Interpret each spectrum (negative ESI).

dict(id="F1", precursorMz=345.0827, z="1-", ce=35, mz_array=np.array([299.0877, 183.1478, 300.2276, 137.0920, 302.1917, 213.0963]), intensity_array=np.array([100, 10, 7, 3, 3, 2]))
Tentative composition C14H17O10-. This ion alone may not settle the call. Much of the strong signal is not assigned to this ion. Elutes at 29.7 min.

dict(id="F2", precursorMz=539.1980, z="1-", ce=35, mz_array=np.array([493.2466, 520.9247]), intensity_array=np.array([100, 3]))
Tentative composition C22H35O15-. This scan alone may not settle the call. Much of the strong signal is not assigned to this ion. Elutes at 29.1 min.

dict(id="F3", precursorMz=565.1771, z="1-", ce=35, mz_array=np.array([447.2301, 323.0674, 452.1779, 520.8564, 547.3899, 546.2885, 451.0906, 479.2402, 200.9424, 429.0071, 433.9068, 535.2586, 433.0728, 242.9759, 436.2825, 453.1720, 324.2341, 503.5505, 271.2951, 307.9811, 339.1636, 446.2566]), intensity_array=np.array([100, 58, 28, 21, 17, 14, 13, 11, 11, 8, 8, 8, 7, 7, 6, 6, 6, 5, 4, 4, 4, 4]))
Tentative composition C23H33O16-. This scan alone may not settle the call. Much of the strong signal is not assigned to this ion. Elutes at 28.9 min.

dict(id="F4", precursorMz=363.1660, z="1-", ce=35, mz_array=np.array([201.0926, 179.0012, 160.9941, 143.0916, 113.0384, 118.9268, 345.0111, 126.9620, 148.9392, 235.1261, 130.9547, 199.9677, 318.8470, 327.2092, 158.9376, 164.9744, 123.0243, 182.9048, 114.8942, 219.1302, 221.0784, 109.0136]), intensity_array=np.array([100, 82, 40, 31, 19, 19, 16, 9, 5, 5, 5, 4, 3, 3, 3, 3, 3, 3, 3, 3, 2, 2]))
Tentative composition C16H27O9-. This ion alone may not settle the call. Elutes at 29.1 min.

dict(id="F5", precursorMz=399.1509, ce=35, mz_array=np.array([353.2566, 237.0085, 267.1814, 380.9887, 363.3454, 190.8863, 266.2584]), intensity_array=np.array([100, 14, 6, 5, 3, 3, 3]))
Tentative composition C15H27O12-. This ion alone may not settle the call. Much of the strong signal is not assigned to this ion. Elutes at 29.0 min.

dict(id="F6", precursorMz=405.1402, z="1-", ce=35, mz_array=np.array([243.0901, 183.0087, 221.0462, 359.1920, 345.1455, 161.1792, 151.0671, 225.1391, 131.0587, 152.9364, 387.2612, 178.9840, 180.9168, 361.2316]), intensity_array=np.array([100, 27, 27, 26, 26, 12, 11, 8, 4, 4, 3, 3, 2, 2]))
Tentative composition C17H25O11-. Much of the strong signal is not assigned to this ion. Elutes at 29.6 min.

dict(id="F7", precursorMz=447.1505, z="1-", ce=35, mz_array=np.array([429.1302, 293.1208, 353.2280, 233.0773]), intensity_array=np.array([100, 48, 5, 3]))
Tentative composition C19H27O12-. This ion alone may not settle the call. Much of the strong signal is not assigned to this ion. Elutes at 28.8 min.

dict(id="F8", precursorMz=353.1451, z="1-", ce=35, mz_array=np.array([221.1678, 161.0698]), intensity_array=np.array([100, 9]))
Tentative composition C14H25O10-. This scan alone may not settle the call. Much of the strong signal is not assigned to this ion. Elutes at 29.0 min.

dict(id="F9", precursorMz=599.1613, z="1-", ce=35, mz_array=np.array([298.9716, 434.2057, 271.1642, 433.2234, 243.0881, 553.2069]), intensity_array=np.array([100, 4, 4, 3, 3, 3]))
Tentative composition C26H31O16-. This scan alone may not settle the call. Elutes at 29.8 min.

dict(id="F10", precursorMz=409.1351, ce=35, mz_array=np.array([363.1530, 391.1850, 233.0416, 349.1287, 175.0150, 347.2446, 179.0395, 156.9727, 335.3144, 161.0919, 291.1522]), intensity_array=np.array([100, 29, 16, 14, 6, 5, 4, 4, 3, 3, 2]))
Tentative composition C16H25O12-. This ion alone may not settle the call. Much of the strong signal is not assigned to this ion. The spectrum may be mixed. Elutes at 29.5 min.

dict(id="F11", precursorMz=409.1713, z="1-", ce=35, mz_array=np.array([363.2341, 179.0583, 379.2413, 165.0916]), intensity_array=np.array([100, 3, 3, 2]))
Ion formula C17H29O11-; adduct and structure open. This scan alone may not settle the call. Much of the strong signal is not assigned to this ion. Elutes at 29.2 min.

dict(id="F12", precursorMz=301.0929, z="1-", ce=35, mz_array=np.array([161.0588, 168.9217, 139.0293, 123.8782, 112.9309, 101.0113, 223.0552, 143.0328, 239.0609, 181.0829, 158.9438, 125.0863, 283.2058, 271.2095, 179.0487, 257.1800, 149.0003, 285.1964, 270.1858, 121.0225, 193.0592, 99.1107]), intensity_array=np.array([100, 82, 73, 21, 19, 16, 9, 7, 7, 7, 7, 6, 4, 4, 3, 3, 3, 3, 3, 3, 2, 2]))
Tentative composition C13H17O8-. This scan alone may not settle the call. Much of the strong signal is not assigned to this ion. Elutes at 29.5 min.

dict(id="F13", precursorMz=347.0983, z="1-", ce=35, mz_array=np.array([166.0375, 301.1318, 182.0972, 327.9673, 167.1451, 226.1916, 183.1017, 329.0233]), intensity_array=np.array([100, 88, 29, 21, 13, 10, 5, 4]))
Tentative composition C14H19O10-. This ion alone may not settle the call. Much of the strong signal is not assigned to this ion. Elutes at 29.3 min.

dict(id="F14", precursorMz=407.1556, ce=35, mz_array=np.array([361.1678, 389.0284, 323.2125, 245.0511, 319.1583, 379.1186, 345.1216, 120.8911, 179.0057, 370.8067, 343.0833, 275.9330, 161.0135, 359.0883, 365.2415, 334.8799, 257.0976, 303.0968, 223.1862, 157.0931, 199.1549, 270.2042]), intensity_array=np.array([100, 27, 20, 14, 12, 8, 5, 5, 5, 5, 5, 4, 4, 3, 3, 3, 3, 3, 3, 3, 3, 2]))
Formula candidates: C21H28ClN2O2S- (51% of fragment height). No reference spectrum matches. Elutes at 29.7 min.

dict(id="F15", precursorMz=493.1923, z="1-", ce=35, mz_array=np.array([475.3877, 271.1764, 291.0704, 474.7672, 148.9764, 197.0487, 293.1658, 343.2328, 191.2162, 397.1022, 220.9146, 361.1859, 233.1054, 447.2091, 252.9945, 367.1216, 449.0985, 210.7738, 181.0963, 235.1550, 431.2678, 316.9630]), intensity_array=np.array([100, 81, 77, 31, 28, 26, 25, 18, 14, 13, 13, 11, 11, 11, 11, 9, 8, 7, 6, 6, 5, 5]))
Tentative composition C21H33O13-. This ion alone may not settle the call. Much of the strong signal is not assigned to this ion. Elutes at 29.1 min.

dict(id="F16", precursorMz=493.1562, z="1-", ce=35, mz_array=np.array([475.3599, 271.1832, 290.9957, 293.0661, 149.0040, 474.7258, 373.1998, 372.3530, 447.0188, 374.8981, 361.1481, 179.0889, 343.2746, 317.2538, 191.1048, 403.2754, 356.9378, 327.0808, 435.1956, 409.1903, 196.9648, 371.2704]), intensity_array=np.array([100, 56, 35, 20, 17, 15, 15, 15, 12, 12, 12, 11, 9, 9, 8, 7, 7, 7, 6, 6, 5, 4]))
Tentative composition C20H29O14-. This scan alone may not settle the call. Much of the strong signal is not assigned to this ion. Elutes at 28.8 min.

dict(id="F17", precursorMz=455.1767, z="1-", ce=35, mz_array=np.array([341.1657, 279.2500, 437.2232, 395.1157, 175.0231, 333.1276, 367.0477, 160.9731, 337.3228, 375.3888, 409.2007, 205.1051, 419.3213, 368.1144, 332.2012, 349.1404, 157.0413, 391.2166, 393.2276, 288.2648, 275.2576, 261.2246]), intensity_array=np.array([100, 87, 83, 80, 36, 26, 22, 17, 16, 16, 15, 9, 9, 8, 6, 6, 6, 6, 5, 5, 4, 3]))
Tentative composition C18H31O13-. This ion alone may not settle the call. Much of the strong signal is not assigned to this ion. Elutes at 29.3 min.

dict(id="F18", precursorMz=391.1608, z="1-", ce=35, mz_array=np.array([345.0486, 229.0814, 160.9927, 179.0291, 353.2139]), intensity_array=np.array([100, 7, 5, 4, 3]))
Tentative composition C17H27O10-. This ion alone may not settle the call. Much of the strong signal is not assigned to this ion. Elutes at 29.4 min.

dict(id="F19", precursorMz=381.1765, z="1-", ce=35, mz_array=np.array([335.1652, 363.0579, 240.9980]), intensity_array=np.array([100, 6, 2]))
Tentative composition C16H29O10-. Much of the strong signal is not assigned to this ion. Elutes at 29.1 min.

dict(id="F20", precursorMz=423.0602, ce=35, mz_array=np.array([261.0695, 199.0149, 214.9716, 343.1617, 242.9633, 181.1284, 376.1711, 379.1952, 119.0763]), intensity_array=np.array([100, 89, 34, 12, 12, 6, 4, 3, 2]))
Formula candidates: C19H20ClN2O3S2- (59% of fragment height). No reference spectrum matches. Elutes at 28.9 min.

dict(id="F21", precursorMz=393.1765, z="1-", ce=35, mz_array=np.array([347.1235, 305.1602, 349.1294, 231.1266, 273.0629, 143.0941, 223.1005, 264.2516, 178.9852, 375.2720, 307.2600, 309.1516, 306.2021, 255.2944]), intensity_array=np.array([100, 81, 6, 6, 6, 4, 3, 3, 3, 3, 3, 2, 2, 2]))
Tentative composition C17H29O10-. This scan alone may not settle the call. Much of the strong signal is not assigned to this ion. Elutes at 29.2 min.

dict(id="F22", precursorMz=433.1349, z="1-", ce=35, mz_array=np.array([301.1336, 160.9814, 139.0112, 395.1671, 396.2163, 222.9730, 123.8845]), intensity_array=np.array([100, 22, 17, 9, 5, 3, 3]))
Ion formula C18H25O12-; adduct and structure open. This scan alone may not settle the call. Much of the strong signal is not assigned to this ion. Elutes at 29.7 min.

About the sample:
Listed for the study as a whole: Petroselinum crispum, blank sample
Acquired on: LTQ-FT (Thermo Fisher Scientific)
Run details: cultivar: Paramount; treatment: greenhouse grown, 34S labeled; tissue: shoot; organism: Petroselinum crispum
Project: LC-MS analysis of parsley
Accession: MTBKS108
